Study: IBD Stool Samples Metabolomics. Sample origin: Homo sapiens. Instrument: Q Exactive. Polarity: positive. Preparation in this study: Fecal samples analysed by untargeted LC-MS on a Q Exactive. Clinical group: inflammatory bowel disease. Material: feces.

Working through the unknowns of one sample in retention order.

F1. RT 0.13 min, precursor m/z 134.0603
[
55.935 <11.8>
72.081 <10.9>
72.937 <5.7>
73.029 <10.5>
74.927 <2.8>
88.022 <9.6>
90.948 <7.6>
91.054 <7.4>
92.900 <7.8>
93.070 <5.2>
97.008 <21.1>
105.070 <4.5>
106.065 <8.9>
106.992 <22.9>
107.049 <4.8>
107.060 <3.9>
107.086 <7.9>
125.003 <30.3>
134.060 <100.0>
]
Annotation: Tentative composition C8H8NO+. This ion alone may not settle the call. Much of the strong signal is not assigned to this ion.

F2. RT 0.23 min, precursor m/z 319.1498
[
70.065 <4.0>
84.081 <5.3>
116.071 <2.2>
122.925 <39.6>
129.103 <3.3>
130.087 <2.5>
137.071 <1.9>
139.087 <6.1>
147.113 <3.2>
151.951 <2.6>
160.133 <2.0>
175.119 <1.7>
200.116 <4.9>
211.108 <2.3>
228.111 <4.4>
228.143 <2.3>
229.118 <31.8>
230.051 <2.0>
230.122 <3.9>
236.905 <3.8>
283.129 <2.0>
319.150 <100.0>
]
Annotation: Tentative composition C13H23N2O7+. This ion alone may not settle the call. (p = 0.72).
Assigned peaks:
  319.150: C13H23N2O7+ precursor
  283.129: C13H19N2O5+
  229.118: C10H17N2O4+
  228.111: C10H16N2O4+•
  211.108: C10H15N2O3+
  160.133: C8H18NO2+
  147.113: C6H15N2O2+
  139.087: C7H11N2O+
  137.071: C7H9N2O+
  130.087: C6H12NO2+
  129.103: C6H13N2O+
  116.071: C5H10NO2+
  84.081: C5H10N+
  70.065: C4H8N+

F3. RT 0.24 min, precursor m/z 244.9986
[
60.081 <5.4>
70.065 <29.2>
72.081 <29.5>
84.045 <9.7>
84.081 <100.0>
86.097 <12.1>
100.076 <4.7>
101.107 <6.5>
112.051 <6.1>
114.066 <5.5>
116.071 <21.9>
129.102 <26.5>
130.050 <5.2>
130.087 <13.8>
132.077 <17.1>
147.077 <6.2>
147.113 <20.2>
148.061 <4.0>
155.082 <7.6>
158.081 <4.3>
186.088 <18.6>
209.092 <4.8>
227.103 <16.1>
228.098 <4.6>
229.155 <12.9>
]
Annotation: Not annotated.
